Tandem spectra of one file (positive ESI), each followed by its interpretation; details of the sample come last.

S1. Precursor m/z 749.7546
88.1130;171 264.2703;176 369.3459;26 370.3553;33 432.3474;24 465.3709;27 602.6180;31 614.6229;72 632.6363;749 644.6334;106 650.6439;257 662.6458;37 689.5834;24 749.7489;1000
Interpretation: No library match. Ranked ion formulas (unconfirmed): C48H97N2O3+ (56% of fragment height). Fragments with one fitting formula: 88.1130 C5H14N+. It comes off at 524 s.

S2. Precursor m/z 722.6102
102.1272;25 161.1322;24 319.2254;57 [C20H31O3+] 337.2349;57 369.3509;1000 [C27H45+] 370.3563;47 371.3592;26 579.3654;31 581.5436;36 635.5386;40 [C43H71O3+ (C4H9NO lost)] 687.5681;61 [C47H75O3+ (H2O + NH3 lost)] 705.4991;446 705.5754;87 722.6124;641 [C47H80NO4+ (precursor)]
Interpretation: Probably CE 20:4;O2, C47H76O4, as [M+NH4]+. Confidence 0.86. It comes off at 526 s.

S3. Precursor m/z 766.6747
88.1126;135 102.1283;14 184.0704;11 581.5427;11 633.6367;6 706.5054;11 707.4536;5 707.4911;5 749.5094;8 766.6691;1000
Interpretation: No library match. Formula: undetermined. Fragments with one fitting formula: 102.1283 C6H16N+, 88.1126 C5H14N+. It comes off at 526 s.

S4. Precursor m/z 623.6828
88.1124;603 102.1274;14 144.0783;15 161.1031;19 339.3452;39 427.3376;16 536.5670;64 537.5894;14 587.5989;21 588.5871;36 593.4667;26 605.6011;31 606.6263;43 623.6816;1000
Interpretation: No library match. Ranked ion formulas (unconfirmed): C41H87N2O+ (37% of fragment height). Fragments with one fitting formula: 88.1124 C5H14N+. It comes off at 528 s.

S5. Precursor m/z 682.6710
264.2681;16 282.2785;34 [C18H36NO+] 300.2890;24 [C18H38NO2+] 318.3001;12 382.4040;14 383.3146;54 409.3294;34 465.3913;12 521.4561;21 577.5201;30 646.6486;51 [C43H84NO2+ (2 H2O lost)] 664.6614;462 [C43H86NO3+ (H2O lost)] 665.4573;33 682.6711;1000 [C43H88NO4+ (precursor)]
Interpretation: A weak lead: Cer 43:0;O3, C43H87NO4, [M+H]+. Confidence 0.54. It comes off at 529 s.

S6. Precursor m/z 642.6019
341.3037;208 [C21H41O3+] 607.5659;1000 [C39H75O4+ (H2O + NH3 lost)] 625.5809;28 642.6071;155 [C39H80NO5+ (precursor)]
Interpretation: Tentative composition C39H80NO5+. It comes off at 531 s.

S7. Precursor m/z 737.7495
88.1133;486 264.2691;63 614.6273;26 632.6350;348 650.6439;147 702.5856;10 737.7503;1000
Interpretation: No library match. Ranked ion formulas (unconfirmed): C47H97N2O3+ (58% of fragment height). Fragments with one fitting formula: 88.1133 C5H14N+. It comes off at 532 s.

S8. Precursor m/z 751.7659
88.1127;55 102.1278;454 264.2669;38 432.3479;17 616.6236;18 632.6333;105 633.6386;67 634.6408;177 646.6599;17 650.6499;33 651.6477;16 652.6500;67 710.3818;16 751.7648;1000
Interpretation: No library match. Ranked ion formulas (unconfirmed): C48H99N2O3+ (61% of fragment height). Fragments with one fitting formula: 102.1278 C6H16N+, 88.1127 C5H14N+. It comes off at 534 s.

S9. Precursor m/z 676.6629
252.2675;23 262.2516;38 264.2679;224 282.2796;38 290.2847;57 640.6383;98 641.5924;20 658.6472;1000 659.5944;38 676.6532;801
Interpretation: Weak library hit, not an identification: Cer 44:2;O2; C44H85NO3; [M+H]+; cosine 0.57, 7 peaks. Ranked ion formulas (unconfirmed): C44H86NO3+ (89% of fragment height). If C44H86NO3+: peaks explained: 658.6472 C44H84NO2+, 640.6383 C44H82NO+, 290.2847 C20H36N+, 264.2679 C18H34N+. It comes off at 536 s.

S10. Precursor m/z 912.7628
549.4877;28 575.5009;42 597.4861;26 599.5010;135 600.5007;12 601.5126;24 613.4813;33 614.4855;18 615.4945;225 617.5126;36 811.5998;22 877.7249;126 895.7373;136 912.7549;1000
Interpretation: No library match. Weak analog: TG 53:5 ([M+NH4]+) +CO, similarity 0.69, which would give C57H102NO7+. Formula: undetermined. Neutral losses: NH3 to 895.7373, H2O + NH3 to 877.7249. It comes off at 543 s.

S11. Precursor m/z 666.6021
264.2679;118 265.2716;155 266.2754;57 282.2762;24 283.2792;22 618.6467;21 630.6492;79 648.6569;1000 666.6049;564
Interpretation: Tentative composition C41H80NO5+. Another ion of the same compound would help confirm this. Much of the strong signal is not assigned to this ion. It comes off at 544 s.

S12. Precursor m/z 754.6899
88.1126;216 96.9206;8 102.1296;8 495.4388;9 [C31H59O4+] 523.4771;19 551.5005;19 [C35H67O4+] 649.6667;15 667.6682;13 695.4691;9 696.6443;16 719.6041;23 719.6824;11 737.5469;9 754.6940;1000 [C46H92NO6+ (precursor)]
Interpretation: Ion formula C46H92NO6+; adduct and structure open. A better scan would help confirm this. Confidence 0.95. It comes off at 547 s.

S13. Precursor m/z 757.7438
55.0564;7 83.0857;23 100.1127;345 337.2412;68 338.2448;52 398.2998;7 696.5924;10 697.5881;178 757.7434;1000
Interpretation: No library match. Formula: undetermined. Fragments with one fitting formula: 100.1127 C6H14N+, 83.0857 C6H11+. It comes off at 552 s.

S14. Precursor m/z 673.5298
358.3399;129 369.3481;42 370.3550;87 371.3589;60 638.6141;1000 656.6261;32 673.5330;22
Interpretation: Likely inorganic or metal-containing ion. Confidence 0.80. It comes off at 554 s.

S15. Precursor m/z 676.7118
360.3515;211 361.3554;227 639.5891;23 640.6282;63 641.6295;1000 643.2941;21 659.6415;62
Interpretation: Likely inorganic or metal-containing ion. Confidence 0.80. It comes off at 554 s.

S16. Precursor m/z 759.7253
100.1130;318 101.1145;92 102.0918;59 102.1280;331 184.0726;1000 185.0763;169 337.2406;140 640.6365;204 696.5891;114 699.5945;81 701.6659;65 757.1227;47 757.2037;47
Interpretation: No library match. Formula: undetermined. Fragments with one fitting formula: 102.1280 C6H16N+, 100.1130 C6H14N+. It comes off at 555 s.

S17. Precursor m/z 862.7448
277.2173;22 [C18H29O2+] 549.4877;167 [C35H65O4+] 551.5035;120 [C35H67O4+] 563.4676;98 [C35H63O5+] 565.4848;21 [C35H65O5+] 571.4685;26 575.5038;47 [C37H67O4+] 577.5172;36 [C37H69O4+] 589.4821;329 [C37H65O5+] 591.4958;85 [C37H67O5+] 617.5126;62 [C39H69O5+] 827.7134;75 [C53H95O6+ (H2O + NH3 lost)] 845.7225;329 [C53H97O7+ (NH3 lost)] 862.7455;1000 [C53H100NO7+ (precursor)]
Interpretation: Likely formula C53H96O7 ([M+NH4]+, ion C53H100NO7+). Confidence 0.97. It comes off at 564 s.

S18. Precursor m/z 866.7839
546.4643;79 547.4674;134 549.4849;493 [C35H65O4+] 551.5030;490 [C35H67O4+] 569.4511;125 575.5038;563 577.5179;1000 [C37H69O4+] 579.5318;187 [C37H71O4+] 592.5043;108 [C37H68O5+•] 593.5093;201 806.5986;83 831.7427;243 [C53H99O6+ (H2O + NH3 lost)] 849.6904;92 849.7568;178 [C53H101O7+ (NH3 lost)]
Interpretation: Likely formula C53H100O7 ([M+NH4]+, ion C53H104NO7+). Confidence 0.94. It comes off at 567 s.

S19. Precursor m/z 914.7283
279.2340;38 491.3666;42 [C37H47+] 569.4588;62 [C37H61O4+] 595.4733;93 [C39H63O4+] 597.4875;111 [C39H65O4+] 599.5021;135 [C39H67O4+] 601.5190;855 [C39H69O4+] 603.5323;189 [C39H71O4+] 613.4867;90 615.4980;1000 [C39H67O5+] 617.5142;684 [C39H69O5+] 797.6695;34 879.7379;398 897.7543;642
Interpretation: Tentative composition C59H96NO6+. It comes off at 570 s.

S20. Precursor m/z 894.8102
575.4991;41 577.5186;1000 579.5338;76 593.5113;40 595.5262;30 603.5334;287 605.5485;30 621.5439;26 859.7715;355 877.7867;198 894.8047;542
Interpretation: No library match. Formula: undetermined. Neutral losses: NH3 to 877.7867, H2O + NH3 to 859.7715. It comes off at 573 s.

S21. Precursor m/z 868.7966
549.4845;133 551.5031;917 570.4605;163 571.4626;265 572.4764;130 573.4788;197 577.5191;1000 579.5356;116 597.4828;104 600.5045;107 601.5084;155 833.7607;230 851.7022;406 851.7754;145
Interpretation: Tentative composition C53H106NO7+. It comes off at 574 s.

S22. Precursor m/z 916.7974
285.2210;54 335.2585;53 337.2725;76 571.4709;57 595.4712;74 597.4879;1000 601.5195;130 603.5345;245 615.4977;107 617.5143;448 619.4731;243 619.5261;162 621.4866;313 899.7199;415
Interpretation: Ion formula C57H106NO7+; adduct and structure open. It comes off at 575 s.

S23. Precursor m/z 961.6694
88.1129;265 615.4966;69 616.5026;142 624.5097;48 625.5161;49 626.5220;121 [C43H71K+•] 647.4984;98 648.5073;176 649.5175;359 650.5214;1000 874.7171;69 926.7909;176 944.7418;395 944.8160;86
Interpretation: Tentative composition C61H94KO6+. It comes off at 578 s.

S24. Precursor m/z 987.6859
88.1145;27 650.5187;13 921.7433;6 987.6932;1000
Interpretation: Ion formula C63H96KO6+; adduct and structure open. Another ion of the same compound would help confirm this. It comes off at 583 s.

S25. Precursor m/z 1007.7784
59.0625;20 597.4892;12 [C39H65O4+] 922.6980;78 [C60H92NO6+ (C5H11N lost)] 922.7613;38 [C62H100NO4+ (C3H3NO2 lost)] 924.7135;10 [C60H94NO6+ (C5H9N lost)] 925.7124;11 925.7330;26 925.7804;19 [C61H101N2O4+ (C4H2O2 lost)] 947.7023;159 [C62H93NO6+•] 947.7663;10 [C63H99N2O4+ (C2H4O2 lost)] 949.7169;125 [C62H95NO6+•] 990.8342;19 990.8666;33 1007.7789;1000 [C65H103N2O6+ (precursor)]
Interpretation: Tentative composition C65H103N2O6+. Another ion of the same compound would help confirm this. Confidence 0.85. It comes off at 583 s.

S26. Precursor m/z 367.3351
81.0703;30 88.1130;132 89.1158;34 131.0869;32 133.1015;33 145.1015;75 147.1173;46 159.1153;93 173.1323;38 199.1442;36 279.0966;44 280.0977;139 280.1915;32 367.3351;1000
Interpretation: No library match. Formula: undetermined. Fragments with one fitting formula: 147.1173 C11H15+, 145.1015 C11H13+, 133.1015 C10H13+, 131.0869 C10H11+, 88.1130 C5H14N+, 81.0703 C6H9+. It comes off at 584 s.

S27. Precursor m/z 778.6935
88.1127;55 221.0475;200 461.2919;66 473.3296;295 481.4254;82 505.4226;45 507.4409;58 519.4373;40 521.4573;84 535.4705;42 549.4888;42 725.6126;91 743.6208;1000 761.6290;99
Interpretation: Tentative composition C48H92NO6+. A better scan would help confirm this. It comes off at 584 s.

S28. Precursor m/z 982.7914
102.1278;1000 103.1319;222 104.0681;43 635.5112;73 637.5210;583 [C42H69O4+] 649.5148;71 [C43H69O4+] 900.6960;107 [C62H92O4+•] 900.7094;45 [C58H94NO6+ (C6H10 lost)] 900.7282;147 [C62H94NO3+ (C2H10O3 lost)] 965.6918;83 965.7421;244 975.7146;105 975.7549;159 979.6919;48
Interpretation: Tentative composition C64H104NO6+. Confidence 0.73. It comes off at 601 s.

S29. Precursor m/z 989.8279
59.0625;17 88.1119;36 [C5H14N+] 575.5082;10 690.5544;13 692.5693;11 904.7371;71 [C58H98NO6+ (C5H11N lost)] 929.7137;171 929.7591;36 [C61H101O6+ (C2H8N2 lost)] 930.6865;10 930.7484;60 [C60H100NO6+ (C3H9N lost)] 931.7330;15 931.7699;42 [C61H103O6+ (C2H6N2 lost)] 972.8047;36 [C63H106NO6+ (NH3 lost)] 989.8265;1000 [C63H109N2O6+ (precursor)]
Interpretation: Tentative composition C63H109N2O6+. Another ion of the same compound would help confirm this. Confidence 0.65. It comes off at 619 s.

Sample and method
Sample origin: Rattus norvegicus
Material: plasma
Method: RP LC-QTOF
Sex: Male
Time: 14 week of age
Strain: low capacity runner (LCR)
Treatment: untrained control
Title: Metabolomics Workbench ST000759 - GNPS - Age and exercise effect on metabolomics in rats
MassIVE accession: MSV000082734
